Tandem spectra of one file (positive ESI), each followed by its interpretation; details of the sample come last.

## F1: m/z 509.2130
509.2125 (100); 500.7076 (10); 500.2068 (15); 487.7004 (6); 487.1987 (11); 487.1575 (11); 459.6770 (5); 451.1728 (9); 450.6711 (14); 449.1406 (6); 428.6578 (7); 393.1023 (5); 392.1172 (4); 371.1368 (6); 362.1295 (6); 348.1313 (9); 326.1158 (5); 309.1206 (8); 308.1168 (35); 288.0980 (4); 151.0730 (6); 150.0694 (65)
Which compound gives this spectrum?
Probably not a sample metabolite as such: calcium adduct ion, CaC16H38N4O10Na+. Estimated probability 0.50. Eluted at 1.4 min.

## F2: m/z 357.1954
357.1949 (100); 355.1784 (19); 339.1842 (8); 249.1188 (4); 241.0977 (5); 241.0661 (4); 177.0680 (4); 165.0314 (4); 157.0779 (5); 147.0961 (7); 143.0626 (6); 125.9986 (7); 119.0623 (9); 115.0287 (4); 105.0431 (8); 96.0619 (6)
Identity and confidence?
Mass differences fit H2O to 339.1842. Ranked ion formulas (unconfirmed): C16H29N4O3S+ (93% of fragment height). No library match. Eluted at 4.3 min.

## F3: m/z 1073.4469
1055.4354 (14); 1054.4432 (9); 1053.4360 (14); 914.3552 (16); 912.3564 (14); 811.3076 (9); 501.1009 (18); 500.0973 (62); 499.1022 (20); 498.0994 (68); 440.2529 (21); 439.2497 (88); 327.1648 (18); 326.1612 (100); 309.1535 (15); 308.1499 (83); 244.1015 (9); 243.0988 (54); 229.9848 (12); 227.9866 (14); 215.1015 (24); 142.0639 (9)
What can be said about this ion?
Mass differences fit H2O to 1055.4354, HF to 1053.4360. No formula scored well. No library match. Eluted at 3.5 min.

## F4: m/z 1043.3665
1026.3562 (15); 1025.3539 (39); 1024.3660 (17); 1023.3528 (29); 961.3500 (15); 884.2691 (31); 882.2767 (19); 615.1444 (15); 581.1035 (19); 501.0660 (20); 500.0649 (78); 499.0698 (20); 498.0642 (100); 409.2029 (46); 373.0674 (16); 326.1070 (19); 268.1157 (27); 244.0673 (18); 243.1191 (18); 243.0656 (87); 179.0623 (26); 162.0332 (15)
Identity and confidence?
Mass differences fit H2O to 1025.3539, HF to 1023.3528. No formula scored well. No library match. Eluted at 1.8 min.

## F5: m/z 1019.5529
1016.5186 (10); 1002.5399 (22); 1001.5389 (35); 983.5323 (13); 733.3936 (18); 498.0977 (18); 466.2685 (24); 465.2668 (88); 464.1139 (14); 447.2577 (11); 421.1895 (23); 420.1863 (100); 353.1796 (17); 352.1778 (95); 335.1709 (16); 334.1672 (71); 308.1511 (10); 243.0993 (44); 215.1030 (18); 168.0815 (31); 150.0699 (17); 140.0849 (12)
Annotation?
Mass differences fit H2O to 1001.5389, 2 H2O to 983.5323. No formula scored well. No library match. Eluted at 3.4 min.

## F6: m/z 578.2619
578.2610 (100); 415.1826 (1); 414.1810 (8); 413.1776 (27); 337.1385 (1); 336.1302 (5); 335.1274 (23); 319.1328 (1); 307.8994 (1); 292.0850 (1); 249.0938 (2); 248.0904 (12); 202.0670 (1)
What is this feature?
No formula scored well. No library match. Eluted at 2.3 min.

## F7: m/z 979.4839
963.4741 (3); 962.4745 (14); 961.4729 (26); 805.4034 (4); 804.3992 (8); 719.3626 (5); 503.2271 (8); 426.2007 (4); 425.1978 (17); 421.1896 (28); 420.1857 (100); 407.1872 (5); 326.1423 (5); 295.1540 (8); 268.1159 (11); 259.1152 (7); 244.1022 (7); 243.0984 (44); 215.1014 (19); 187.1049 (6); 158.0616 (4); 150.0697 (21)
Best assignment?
Best ion formula, uncertain: C48H67N8O14+. Estimated probability 0.51. Eluted at 1.4 min.
Peak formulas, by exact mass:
  158.0616 C10H8NO+
  961.4729 C48H65N8O13+ (H2O lost)

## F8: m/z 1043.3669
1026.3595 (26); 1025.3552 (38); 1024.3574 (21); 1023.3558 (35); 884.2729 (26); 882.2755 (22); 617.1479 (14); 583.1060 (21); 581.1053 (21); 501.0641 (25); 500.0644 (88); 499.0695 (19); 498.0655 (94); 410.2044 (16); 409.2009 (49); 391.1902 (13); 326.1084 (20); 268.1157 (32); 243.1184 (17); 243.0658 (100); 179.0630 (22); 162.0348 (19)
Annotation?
Mass differences fit H2O to 1025.3552, HF to 1023.3558. No formula scored well. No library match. Eluted at 1.8 min.

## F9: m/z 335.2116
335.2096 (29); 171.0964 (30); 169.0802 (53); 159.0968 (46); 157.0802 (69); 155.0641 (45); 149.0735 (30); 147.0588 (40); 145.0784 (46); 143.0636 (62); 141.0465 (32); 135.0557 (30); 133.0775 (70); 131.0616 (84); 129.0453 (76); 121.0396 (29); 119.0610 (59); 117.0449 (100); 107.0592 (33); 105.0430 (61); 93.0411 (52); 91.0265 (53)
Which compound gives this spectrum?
Ranked ion formulas (unconfirmed): C14H31N4O3S+ (95% of fragment height). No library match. Eluted at 4.4 min.

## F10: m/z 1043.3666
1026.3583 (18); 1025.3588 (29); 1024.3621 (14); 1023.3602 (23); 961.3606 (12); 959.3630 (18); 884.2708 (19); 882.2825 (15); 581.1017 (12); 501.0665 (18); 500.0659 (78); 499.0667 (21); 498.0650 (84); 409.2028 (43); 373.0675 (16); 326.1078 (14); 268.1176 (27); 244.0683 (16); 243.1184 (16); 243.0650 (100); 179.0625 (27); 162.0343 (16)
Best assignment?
Mass differences fit H2O to 1025.3588, HF to 1023.3602. No formula scored well. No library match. Eluted at 1.8 min.

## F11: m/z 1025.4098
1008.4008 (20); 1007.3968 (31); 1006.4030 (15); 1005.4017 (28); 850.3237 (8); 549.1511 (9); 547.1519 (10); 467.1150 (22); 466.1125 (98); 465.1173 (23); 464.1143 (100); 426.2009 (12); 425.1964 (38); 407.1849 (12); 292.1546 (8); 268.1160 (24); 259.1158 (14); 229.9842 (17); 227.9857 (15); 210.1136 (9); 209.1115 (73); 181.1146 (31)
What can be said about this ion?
Mass differences fit H2O to 1007.3968, HF to 1005.4017. No formula scored well. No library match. Eluted at 2.2 min.

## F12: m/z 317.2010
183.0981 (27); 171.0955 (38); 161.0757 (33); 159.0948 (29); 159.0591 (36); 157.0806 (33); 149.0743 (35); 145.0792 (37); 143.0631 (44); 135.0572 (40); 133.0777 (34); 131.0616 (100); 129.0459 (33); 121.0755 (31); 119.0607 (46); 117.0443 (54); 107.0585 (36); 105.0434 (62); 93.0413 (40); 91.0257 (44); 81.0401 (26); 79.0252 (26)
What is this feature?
Ranked ion formulas (unconfirmed): C14H29N4O2S+ (90% of fragment height). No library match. Eluted at 4.4 min.

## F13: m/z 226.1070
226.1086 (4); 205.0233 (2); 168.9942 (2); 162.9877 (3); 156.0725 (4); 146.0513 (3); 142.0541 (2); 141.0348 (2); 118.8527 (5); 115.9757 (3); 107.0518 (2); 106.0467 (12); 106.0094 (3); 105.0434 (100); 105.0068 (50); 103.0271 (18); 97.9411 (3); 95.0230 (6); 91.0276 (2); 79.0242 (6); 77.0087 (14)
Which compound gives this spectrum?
Ranked ion formulas (unconfirmed): C11H16NO4+ (49% of fragment height). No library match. Eluted at 2.5 min.

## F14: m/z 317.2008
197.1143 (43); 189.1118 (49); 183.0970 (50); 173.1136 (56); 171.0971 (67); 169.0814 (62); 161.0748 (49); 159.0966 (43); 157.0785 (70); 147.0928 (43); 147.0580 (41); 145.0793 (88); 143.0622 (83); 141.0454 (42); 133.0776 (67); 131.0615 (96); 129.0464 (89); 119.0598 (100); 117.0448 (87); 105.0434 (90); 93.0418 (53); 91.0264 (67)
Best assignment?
No formula scored well. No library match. Eluted at 4.3 min.

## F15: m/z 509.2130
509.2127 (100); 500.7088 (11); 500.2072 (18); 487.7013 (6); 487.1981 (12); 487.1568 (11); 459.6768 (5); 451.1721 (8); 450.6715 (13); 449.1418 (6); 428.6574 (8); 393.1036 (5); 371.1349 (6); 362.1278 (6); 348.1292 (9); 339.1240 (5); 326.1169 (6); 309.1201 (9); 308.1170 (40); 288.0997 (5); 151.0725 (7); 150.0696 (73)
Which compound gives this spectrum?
Probably not a sample metabolite as such: calcium adduct ion, CaC16H38N4O10Na+. Estimated probability 0.50. Eluted at 1.4 min.

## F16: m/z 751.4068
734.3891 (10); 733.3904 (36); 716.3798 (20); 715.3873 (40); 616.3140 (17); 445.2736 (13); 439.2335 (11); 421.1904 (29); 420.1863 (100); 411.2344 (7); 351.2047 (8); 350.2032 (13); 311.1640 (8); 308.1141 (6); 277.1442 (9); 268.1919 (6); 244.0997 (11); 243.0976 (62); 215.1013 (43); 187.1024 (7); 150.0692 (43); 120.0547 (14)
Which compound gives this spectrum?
Mass differences fit H2O to 733.3904, 2 H2O to 715.3873. No formula scored well. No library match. Eluted at 1.3 min.

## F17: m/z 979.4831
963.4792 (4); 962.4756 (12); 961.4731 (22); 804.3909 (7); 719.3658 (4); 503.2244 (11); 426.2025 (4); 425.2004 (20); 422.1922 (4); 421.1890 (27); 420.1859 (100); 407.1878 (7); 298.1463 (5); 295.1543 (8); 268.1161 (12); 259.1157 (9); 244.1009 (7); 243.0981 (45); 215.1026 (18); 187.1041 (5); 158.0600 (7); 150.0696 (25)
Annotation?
Best ion formula, uncertain: C48H67N8O14+. Estimated probability 0.51. Eluted at 1.5 min.
Peak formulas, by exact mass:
  158.0600 C10H8NO+
  961.4731 C48H65N8O13+ (H2O lost)

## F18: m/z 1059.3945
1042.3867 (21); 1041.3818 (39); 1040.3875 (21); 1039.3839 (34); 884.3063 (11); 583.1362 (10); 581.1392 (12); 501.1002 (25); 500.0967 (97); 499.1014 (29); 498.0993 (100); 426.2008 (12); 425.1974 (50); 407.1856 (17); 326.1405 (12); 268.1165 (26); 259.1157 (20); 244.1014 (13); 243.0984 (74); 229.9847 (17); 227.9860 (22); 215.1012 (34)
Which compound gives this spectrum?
Mass differences fit H2O to 1041.3818, HF to 1039.3839. No formula scored well. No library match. Eluted at 2.4 min.

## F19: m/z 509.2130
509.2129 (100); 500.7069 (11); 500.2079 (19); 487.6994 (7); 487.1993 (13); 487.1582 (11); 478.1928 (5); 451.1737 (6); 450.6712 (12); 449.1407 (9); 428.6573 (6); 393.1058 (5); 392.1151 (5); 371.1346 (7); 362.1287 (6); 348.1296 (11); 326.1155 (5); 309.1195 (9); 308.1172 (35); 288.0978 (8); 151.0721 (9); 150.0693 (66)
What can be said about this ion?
Probably not a sample metabolite as such: calcium adduct ion, CaC16H38N4O10Na+. Estimated probability 0.50. Eluted at 1.4 min.

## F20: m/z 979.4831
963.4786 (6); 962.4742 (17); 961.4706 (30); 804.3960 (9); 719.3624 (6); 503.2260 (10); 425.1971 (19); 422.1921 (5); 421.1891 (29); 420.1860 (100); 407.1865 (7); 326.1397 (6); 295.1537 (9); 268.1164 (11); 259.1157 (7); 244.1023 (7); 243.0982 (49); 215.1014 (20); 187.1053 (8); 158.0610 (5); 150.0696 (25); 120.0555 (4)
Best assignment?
Best ion formula, uncertain: C48H67N8O14+. Estimated probability 0.51. Eluted at 1.4 min.
Peak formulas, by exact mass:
  120.0555 C6H6N3+
  158.0610 C10H8NO+
  961.4706 C48H65N8O13+ (H2O lost)

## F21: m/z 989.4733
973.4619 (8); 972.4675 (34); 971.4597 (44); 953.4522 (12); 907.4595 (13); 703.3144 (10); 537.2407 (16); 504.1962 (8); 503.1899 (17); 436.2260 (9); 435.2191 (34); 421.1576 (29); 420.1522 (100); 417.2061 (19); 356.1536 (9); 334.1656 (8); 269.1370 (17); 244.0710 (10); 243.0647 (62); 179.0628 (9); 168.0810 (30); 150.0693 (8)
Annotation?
Mass differences fit H2O to 971.4597, 2 H2O to 953.4522. No formula scored well. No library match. Eluted at 1.6 min.

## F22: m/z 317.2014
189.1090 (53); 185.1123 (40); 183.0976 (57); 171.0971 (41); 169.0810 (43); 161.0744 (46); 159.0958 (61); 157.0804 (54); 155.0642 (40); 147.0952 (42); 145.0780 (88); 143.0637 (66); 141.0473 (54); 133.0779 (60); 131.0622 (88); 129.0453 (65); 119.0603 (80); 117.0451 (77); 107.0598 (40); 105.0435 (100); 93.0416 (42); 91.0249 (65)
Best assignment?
Ranked ion formulas (unconfirmed): C14H29N4O2S+ (77% of fragment height). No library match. Eluted at 4.2 min.

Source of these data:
Species: Cyanobacteria
Acquired on: maXis
Preparation in this study: Extracts and SPE fractions; UltiMate 3000 UPLC, Kinetex 1.7 um C18 column (50x2.1 mm), maXis Impact HD Q-TOF with ESI, Bruker.
Run details: method: C18 reversed phase, ESI, maXis Q-TOF
Data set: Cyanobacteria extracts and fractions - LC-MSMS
Tags: Cyanobacteria
